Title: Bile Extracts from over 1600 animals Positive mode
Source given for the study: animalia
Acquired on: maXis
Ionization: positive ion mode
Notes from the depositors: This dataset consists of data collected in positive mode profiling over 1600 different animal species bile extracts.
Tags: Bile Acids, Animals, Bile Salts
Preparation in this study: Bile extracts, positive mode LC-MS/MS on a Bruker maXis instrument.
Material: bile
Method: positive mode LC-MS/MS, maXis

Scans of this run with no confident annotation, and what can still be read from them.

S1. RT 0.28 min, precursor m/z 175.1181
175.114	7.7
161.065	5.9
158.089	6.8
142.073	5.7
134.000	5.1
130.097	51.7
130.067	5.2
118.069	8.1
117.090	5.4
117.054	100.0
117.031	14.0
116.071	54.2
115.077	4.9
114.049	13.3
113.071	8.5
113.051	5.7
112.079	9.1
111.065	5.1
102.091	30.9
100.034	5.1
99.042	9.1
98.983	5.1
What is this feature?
Tentatively Arginine, NC(N)=NCCCC(N)C(=O)O or a related isomer (C6H14N4O2, [M+H]+). Likely class: Carboxylic acids and derivatives.
Candidates for C6H14N4O2 [M+H]+, with the chance of each: Arginine, NC(N)=NCCCC(N)C(=O)O, p=0.34; other, p=0.66
Peak formulas, by exact mass: m/z 130.097 C5H12N3O+ (CH3NO lost); m/z 116.071 C5H10NO2+ (CH5N3 lost); m/z 113.071 C5H9N2O+ (CH6N2O lost); m/z 102.091 C5H12NO+ (CH3N3O lost)

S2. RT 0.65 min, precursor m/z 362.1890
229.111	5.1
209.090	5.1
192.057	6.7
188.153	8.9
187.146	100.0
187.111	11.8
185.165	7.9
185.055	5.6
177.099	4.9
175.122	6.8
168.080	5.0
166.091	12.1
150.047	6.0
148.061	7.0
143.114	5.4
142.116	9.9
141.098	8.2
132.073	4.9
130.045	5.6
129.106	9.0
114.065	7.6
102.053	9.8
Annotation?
Tentative composition C15H28N3O7+. This scan alone may not settle the call.

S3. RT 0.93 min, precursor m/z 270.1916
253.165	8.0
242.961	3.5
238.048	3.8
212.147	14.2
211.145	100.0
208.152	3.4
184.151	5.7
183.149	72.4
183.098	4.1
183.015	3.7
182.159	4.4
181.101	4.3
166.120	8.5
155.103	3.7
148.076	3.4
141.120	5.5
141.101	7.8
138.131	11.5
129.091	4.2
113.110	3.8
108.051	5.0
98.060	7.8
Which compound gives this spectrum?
Tentatively cyclo(L-Leu-Arg), CC(C)CC1NC(=O)C(CCCNC(=N)N)NC1=O or a related isomer (C12H23N5O2, [M+H]+). Likely class: Carboxylic acids and derivatives.
Candidates for C12H23N5O2 [M+H]+, with the chance of each: cyclo(L-Leu-Arg), CC(C)CC1NC(=O)C(CCCNC(=N)N)NC1=O, p=0.61; CCC(C)C1NC(=O)C(CCCNC(=N)N)NC1=O (in silico), p=0.05; other, p=0.34
Peak formulas, by exact mass: m/z 253.165 C12H21N4O2+ (NH3 lost); m/z 211.145 C11H19N2O2+ (CH5N3 lost); m/z 183.149 C10H19N2O+ (C2H5N3O lost); m/z 129.091 C7H13O2+; m/z 98.060 C5H8NO+

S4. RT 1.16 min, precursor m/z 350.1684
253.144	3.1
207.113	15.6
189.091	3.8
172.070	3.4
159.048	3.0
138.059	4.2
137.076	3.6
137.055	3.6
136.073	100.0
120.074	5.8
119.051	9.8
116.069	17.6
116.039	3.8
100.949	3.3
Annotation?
Tentatively Ala-Tyr-Pro, CC(N)C(=O)NC(Cc1ccc(O)cc1)C(=O)N1CCCC1C(=O)O or a related isomer (C17H23N3O5, [M+H]+). Likely class: Carboxylic acids and derivatives.
Candidates for C17H23N3O5 [M+H]+, with the chance of each: Ala-Tyr-Pro, CC(N)C(=O)NC(Cc1ccc(O)cc1)C(=O)N1CCCC1C(=O)O, p=0.27; Tyr-Ala-Pro, CC(NC(=O)C(N)Cc1ccc(O)cc1)C(=O)N1CCCC1C(=O)O, p=0.14; other, p=0.59
Peak formulas, by exact mass: m/z 207.113 C11H15N2O2+

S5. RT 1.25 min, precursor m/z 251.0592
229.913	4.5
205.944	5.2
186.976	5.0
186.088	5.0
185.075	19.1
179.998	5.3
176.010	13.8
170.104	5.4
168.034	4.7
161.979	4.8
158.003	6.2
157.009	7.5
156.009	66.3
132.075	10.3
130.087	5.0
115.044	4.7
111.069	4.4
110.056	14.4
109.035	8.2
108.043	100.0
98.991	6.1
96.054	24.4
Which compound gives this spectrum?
[M+H]+ of C10H10N4O2S; best candidate, uncertain: Sulfadiazine, Nc1ccc(S(=O)(=O)Nc2ncccn2)cc1. Likely class: Benzene and substituted derivatives.
Candidates for C10H10N4O2S [M+H]+, with the chance of each: Sulfadiazine, Nc1ccc(S(=O)(=O)Nc2ncccn2)cc1, p=0.69; 4-amino-N-pyrazin-2-ylbenzenesulfonamide, Nc1ccc(S(=O)(=O)Nc2cnccn2)cc1, p=0.13; other, p=0.18
Peak formulas, by exact mass: m/z 98.991 C4H3OS+; m/z 96.054 C4H6N3+

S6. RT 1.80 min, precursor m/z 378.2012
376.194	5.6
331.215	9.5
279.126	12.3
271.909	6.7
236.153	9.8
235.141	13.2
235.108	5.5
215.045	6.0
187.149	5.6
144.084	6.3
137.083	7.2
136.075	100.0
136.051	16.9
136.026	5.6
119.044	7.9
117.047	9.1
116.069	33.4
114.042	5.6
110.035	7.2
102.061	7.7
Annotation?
[M+H]+ of C19H27N3O5; probably Tyr-Val-Pro, CC(C)C(NC(=O)C(N)Cc1ccc(O)cc1)C(=O)N1CCCC1C(=O)O or a near isomer.
Candidates for C19H27N3O5 [M+H]+, with the chance of each: Tyr-Val-Pro, CC(C)C(NC(=O)C(N)Cc1ccc(O)cc1)C(=O)N1CCCC1C(=O)O, p=0.74; other, p=0.26
Peak formulas, by exact mass: m/z 235.108 C12H15N2O3+; m/z 187.149 C14H19+; m/z 136.075 C8H10NO+; m/z 119.044 C3H7N2O3+; m/z 116.069 C5H10NO2+; m/z 110.035 C4H4N3O+

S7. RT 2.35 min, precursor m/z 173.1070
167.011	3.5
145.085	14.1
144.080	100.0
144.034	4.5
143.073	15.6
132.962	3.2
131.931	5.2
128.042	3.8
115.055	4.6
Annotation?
Formula candidates: C11H13N2+ (score 0.66, explains 41%). If right, neutral C11H12N2, [M+H]+. Assuming C11H13N2+: fragments: 144.080 C10H10N+, 115.055 C9H7+.

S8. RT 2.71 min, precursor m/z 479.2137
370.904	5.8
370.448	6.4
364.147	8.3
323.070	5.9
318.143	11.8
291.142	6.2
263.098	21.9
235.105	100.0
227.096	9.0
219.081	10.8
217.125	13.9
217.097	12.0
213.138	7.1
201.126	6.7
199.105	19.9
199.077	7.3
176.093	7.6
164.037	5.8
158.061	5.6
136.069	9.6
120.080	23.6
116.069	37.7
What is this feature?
Ion C22H31N4O8+, likely [M+H]+ of C22H30N4O8; structure open. Likely class: Polypeptides. This scan alone may not settle the call.
Candidates for C22H30N4O8 [M+H]+, with the chance of each: CC(O)C(NC(=O)C(Cc1ccccc1)NC(=O)C(N)CC(=O)O)C(=O)N1CCCC1C(=O)O (in silico), p=0.17; other, p=0.83
Peak formulas, by exact mass: m/z 364.147 C17H22N3O6+; m/z 318.143 C16H20N3O4+; m/z 263.098 C8H15N4O6+; m/z 227.096 C5H15N4O6+; m/z 219.081 C16H11O+; m/z 217.097 C12H13N2O2+; m/z 213.138 C14H17N2+; m/z 201.126 C14H17O+; m/z 158.061 C10H8NO+; m/z 120.080 C8H10N+

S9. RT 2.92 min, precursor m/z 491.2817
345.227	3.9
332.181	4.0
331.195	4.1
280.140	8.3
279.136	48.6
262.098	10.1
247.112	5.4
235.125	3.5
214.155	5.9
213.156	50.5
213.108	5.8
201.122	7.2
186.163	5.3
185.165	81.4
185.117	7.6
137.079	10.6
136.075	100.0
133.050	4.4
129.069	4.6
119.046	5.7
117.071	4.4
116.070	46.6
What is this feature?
Ion C25H39N4O6+, likely [M+H]+ of C25H38N4O6; structure open. Likely class: Polypeptides. This scan alone may not settle the call.
Peak formulas, by exact mass: m/z 331.195 C14H27N4O5+; m/z 247.112 C18H15O+; m/z 214.155 C10H20N3O2+; m/z 213.108 C6H17N2O6+; m/z 201.122 C9H17N2O3+; m/z 185.165 C10H21N2O+; m/z 185.117 C10H17O3+; m/z 136.075 C8H10NO+; m/z 129.069 C10H9+; m/z 119.046 C3H7N2O3+; m/z 116.070 C5H10NO2+

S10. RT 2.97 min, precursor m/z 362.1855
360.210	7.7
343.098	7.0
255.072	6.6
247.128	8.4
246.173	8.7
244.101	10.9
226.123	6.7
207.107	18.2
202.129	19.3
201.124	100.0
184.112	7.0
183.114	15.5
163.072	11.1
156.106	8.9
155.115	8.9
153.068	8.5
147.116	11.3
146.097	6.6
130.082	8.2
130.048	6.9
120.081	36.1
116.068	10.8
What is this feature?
Fragments with one fitting formula: 146.097 C10H12N+, 120.081 C8H10N+.

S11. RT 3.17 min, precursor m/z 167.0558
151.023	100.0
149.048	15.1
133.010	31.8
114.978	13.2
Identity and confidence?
Tentative composition C5H11O6+. This scan alone may not settle the call.
Candidates for C5H10O6 [M+H]+, with the chance of each: Xylonic acid, O=C(O)C(O)C(O)C(O)CO, p=0.22; Xylan,Birch, OC1OC(O)C(O)C(O)C1O, p=0.03; other, p=0.75
Peak formulas, by exact mass: m/z 151.023 C4H7O6+ (CH4 lost)

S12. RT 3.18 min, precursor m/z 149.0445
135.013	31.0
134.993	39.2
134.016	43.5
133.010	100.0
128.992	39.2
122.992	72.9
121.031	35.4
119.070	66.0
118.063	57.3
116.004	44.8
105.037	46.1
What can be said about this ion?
Tentative composition C5H9O5+. This scan alone may not settle the call. Much of the strong signal is not assigned to this ion.

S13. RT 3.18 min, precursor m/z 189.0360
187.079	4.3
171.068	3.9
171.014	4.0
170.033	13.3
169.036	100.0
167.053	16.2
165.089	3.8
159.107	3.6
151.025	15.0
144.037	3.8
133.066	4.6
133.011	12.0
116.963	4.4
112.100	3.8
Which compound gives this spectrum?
Tentative composition C5H10NaO6+. This ion alone may not settle the call. Much of the strong signal is not assigned to this ion.

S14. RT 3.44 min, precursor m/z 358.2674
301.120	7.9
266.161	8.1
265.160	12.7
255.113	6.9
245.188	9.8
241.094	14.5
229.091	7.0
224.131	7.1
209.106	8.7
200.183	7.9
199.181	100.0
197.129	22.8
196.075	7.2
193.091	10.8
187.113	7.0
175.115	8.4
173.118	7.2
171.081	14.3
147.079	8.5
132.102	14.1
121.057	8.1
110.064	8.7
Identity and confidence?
Tentative composition C18H36N3O4+.
Candidates for C18H35N3O4 [M+H]+, with the chance of each: Leu-leu-leu, CC(C)CC(N)C(=O)NC(CC(C)C)C(=O)NC(CC(C)C)C(=O)O, p=0.30; other, p=0.70
Peak formulas, by exact mass: m/z 199.181 C11H23N2O+; m/z 197.129 C10H17N2O2+; m/z 187.113 C13H15O+; m/z 173.118 C9H17O3+; m/z 171.081 C12H11O+; m/z 147.079 C10H11O+; m/z 132.102 C6H14NO2+

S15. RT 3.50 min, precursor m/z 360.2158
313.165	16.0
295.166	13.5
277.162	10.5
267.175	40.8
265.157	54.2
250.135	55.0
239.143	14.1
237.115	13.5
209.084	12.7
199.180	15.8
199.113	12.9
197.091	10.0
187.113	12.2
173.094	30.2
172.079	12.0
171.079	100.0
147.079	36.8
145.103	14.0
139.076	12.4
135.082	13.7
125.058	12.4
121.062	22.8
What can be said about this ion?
Tentative composition C21H30NO4+.
Peak formulas, by exact mass: m/z 295.166 C20H23O2+ (CH7NO2 lost); m/z 267.175 C19H23O+ (C2H7NO3 lost); m/z 265.157 C19H21O+ (C2H9NO3 lost); m/z 239.143 C17H19O+; m/z 199.113 C14H15O+; m/z 173.094 C12H13O+; m/z 171.079 C12H11O+; m/z 147.079 C10H11O+; m/z 139.076 C8H11O2+; m/z 125.058 C7H9O2+

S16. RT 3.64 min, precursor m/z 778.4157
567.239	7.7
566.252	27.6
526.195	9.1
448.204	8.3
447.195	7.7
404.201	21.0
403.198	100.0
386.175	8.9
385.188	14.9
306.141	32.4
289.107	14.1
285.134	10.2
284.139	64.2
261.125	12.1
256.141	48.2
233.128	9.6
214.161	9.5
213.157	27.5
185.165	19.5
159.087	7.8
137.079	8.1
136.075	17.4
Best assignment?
Tentatively CCC(C)C(N)C(=O)NC(C(=O)NC(Cc1ccc(O)cc1)C(=O)N1CCCC1C(=O)NC(Cc1c[nH]c2ccccc12)C(=O)NC(C(=O)O)C(C)O)C(C)C or a related isomer (C40H55N7O9, [M+H]+). Likely class: Polypeptides.
Candidates for C40H55N7O9 [M+H]+, with the chance of each: CCC(C)C(N)C(=O)NC(C(=O)NC(Cc1ccc(O)cc1)C(=O)N1CCCC1C(=O)NC(Cc1c[nH]c2ccccc12)C(=O)NC(C(=O)O)C(C)O)C(C)C, p=0.23; other, p=0.77
Peak formulas, by exact mass: m/z 567.239 C29H35N4O8+; m/z 526.195 C25H28N5O8+; m/z 284.139 C16H18N3O2+; m/z 233.128 C13H17N2O2+; m/z 185.165 C10H21N2O+; m/z 159.087 C5H11N4O2+; m/z 136.075 C8H10NO+

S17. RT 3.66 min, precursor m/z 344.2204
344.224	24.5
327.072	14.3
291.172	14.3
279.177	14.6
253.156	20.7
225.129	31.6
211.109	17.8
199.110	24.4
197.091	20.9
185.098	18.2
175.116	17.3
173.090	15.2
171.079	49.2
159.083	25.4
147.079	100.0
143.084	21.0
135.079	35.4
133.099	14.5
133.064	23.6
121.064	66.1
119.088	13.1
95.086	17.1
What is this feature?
Tentative composition C21H30NO3+.
Peak formulas, by exact mass: m/z 344.224 precursor; m/z 291.172 C21H23O+ (2 H2O + NH3 lost); m/z 253.156 C18H21O+ (C3H9NO2 lost); m/z 225.129 C16H17O+; m/z 211.109 C15H15O+; m/z 199.110 C14H15O+; m/z 171.079 C12H11O+; m/z 147.079 C10H11O+; m/z 143.084 C11H11+; m/z 135.079 C9H11O+; m/z 133.064 C9H9O+; m/z 121.064 C8H9O+; m/z 95.086 C7H11+

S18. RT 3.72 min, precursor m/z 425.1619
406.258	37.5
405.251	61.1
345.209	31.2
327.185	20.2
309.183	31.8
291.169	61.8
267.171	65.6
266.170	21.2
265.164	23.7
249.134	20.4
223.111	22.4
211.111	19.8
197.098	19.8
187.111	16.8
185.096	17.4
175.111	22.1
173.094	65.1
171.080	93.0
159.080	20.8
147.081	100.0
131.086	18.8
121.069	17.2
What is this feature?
Mass differences fit H3PO4 to 327.185. Fragments with one fitting formula: 131.086 C10H11+.

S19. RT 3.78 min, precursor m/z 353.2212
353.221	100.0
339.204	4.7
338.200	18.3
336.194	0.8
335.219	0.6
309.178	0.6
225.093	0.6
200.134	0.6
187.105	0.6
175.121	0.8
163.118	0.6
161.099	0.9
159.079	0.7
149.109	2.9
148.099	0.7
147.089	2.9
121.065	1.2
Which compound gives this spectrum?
Tentative composition C22H29N2O2+.
Peak formulas, by exact mass: m/z 353.221 precursor; m/z 336.194 C22H26NO2+ (NH3 lost); m/z 175.121 C11H15N2+; m/z 159.079 C11H11O+; m/z 121.065 C8H9O+

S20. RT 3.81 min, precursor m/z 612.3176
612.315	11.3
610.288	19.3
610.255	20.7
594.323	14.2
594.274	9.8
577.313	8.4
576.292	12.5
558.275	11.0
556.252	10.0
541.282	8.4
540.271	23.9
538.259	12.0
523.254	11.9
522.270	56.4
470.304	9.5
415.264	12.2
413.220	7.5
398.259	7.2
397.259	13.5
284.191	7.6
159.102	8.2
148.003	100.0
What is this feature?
Tentative composition C29H51NNaO9S+. This scan alone may not settle the call.
Peak formulas, by exact mass: m/z 612.315 precursor; m/z 556.252 C25H43NNaO9S+ (C4H8 lost); m/z 413.220 C18H37O8S+; m/z 159.102 C8H15O3+

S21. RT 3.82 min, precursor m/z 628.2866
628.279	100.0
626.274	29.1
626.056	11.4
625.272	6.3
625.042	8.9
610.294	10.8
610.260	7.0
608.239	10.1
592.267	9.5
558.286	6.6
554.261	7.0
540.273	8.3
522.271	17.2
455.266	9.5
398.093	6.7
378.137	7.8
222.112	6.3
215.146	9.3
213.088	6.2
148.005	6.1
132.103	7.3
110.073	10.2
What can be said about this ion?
Mass differences fit 2 H2O to 592.267.

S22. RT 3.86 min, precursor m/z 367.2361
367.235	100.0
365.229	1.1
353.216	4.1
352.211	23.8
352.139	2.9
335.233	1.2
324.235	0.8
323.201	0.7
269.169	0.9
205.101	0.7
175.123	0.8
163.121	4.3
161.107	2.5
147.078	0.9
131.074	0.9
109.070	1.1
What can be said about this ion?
Tentative composition C23H31N2O2+.
Peak formulas, by exact mass: m/z 163.121 C10H15N2+; m/z 161.107 C10H13N2+
